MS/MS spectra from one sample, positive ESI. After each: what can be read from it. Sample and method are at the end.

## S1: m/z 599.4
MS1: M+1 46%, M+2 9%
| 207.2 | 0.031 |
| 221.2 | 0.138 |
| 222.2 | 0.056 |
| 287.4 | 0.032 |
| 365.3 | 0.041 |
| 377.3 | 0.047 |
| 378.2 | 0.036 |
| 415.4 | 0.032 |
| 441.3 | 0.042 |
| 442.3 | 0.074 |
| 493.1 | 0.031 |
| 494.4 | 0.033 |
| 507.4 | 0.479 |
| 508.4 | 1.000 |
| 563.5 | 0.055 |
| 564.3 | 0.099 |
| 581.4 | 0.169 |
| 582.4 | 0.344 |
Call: Best ion formula, uncertain: C40H55O4+. This spectrum alone may not be enough to confirm it. Estimated probability 0.63. RT = 2349 s CE 35.

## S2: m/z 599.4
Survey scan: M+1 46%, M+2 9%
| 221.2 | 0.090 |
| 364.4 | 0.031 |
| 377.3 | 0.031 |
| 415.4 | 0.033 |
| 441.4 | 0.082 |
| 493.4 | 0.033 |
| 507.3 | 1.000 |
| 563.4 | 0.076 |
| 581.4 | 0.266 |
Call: Best ion formula, uncertain: C40H55O4+. This spectrum alone may not be enough to confirm it. RT = 2351 s CE 35.

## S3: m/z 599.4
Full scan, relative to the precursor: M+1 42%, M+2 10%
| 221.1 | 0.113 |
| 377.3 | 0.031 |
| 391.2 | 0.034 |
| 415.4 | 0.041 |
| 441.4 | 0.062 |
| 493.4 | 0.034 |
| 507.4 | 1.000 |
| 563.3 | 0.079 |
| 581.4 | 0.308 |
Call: Best ion formula, uncertain: C40H55O4+. This spectrum alone may not be enough to confirm it. RT = 2353 s CE 35.

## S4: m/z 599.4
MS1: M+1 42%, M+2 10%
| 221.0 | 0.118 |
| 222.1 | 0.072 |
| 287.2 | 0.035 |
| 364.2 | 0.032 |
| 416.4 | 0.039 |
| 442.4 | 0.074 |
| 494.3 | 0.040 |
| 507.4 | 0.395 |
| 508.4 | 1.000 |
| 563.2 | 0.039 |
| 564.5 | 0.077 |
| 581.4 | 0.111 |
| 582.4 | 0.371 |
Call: Best ion formula, uncertain: C40H55O4+. This spectrum alone may not be enough to confirm it. RT = 2354 s CE 35.

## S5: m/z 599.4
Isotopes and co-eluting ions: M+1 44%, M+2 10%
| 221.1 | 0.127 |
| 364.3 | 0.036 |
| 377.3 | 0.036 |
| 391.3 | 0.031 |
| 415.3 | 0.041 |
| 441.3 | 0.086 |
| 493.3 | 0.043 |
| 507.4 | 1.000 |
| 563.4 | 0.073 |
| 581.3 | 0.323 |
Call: Best ion formula, uncertain: C40H55O4+. This spectrum alone may not be enough to confirm it. Estimated probability 0.77. RT = 2356 s CE 35.

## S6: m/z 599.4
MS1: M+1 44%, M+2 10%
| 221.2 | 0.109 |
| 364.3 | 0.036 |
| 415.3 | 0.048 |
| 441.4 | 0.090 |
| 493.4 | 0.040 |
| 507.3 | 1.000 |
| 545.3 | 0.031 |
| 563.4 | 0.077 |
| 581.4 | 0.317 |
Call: Best ion formula, uncertain: C40H55O4+. This spectrum alone may not be enough to confirm it. RT = 2358 s CE 35.

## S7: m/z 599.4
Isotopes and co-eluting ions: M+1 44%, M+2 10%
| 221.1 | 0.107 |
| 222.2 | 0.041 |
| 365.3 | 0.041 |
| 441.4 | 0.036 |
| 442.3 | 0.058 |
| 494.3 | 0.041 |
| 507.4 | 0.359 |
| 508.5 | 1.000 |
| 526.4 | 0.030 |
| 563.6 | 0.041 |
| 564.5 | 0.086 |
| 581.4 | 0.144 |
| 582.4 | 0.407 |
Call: Best ion formula, uncertain: C40H55O4+. This spectrum alone may not be enough to confirm it. RT = 2359 s CE 35.

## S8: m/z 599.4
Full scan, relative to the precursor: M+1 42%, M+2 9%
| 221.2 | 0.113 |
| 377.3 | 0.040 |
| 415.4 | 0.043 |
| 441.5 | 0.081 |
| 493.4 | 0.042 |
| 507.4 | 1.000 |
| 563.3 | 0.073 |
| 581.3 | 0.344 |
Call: Best ion formula, uncertain: C40H55O4+. This spectrum alone may not be enough to confirm it. Estimated probability 0.71. RT = 2361 s CE 35.

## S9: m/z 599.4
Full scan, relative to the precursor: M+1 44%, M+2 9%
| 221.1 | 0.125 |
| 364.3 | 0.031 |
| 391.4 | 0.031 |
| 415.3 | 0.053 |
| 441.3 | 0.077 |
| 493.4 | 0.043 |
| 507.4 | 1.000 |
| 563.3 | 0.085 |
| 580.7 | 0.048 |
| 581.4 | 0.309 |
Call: Best ion formula, uncertain: C40H55O4+. This spectrum alone may not be enough to confirm it. Estimated probability 0.78. RT = 2364 s CE 35.

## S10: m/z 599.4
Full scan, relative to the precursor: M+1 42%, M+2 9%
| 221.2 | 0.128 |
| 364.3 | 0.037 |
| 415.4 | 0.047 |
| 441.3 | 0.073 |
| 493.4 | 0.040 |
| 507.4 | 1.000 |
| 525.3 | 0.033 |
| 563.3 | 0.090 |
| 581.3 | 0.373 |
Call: Best ion formula, uncertain: C40H55O4+. This spectrum alone may not be enough to confirm it. RT = 2367 s CE 35.

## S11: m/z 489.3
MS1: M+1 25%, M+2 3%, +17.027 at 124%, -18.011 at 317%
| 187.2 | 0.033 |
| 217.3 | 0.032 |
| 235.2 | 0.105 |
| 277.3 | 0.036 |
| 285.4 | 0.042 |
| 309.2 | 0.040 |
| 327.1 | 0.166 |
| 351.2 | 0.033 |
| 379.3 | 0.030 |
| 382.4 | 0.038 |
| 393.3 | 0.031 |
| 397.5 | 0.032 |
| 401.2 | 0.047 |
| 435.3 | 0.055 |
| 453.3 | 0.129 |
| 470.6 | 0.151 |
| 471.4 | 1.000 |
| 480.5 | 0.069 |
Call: Best ion formula, uncertain: C26H41N4O5+. This spectrum alone may not be enough to confirm it. RT = 2369 s CE 35.

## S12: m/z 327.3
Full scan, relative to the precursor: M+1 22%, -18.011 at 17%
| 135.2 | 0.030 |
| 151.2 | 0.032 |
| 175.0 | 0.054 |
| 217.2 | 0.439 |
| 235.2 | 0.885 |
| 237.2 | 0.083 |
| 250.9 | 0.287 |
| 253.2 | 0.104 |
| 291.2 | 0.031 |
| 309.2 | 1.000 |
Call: Best ion formula, uncertain: C19H35O4+. This spectrum alone may not be enough to confirm it. RT = 2371 s CE 35.

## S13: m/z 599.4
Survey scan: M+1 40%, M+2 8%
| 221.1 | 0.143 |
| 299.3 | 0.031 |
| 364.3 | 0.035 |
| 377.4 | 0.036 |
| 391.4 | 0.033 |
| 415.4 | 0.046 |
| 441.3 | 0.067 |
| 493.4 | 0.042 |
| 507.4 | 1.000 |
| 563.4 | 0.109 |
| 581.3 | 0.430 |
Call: Best ion formula, uncertain: C40H55O4+. This spectrum alone may not be enough to confirm it. Estimated probability 0.80. RT = 2375 s CE 35.

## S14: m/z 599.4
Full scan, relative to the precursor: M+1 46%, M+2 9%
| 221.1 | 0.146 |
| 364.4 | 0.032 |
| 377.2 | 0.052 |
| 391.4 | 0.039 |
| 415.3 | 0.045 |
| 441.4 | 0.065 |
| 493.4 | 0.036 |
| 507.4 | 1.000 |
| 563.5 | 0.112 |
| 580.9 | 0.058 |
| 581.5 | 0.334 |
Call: Best ion formula, uncertain: C40H55O4+. This spectrum alone may not be enough to confirm it. Estimated probability 0.80. RT = 2378 s CE 35.

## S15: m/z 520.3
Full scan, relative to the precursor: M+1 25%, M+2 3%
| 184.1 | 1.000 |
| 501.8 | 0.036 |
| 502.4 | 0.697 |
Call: Best ion formula, uncertain: C26H51NO7P+. A better scan would help confirm this. RT = 2378 s CE 35.

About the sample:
Listed for the study as a whole: Physcomitrium patens, blank sample
Acquired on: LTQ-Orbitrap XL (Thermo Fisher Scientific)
This injection: tissue: gametophore; strain: Gransden; treatment: control; organism: Physcomitrium patens
Dataset: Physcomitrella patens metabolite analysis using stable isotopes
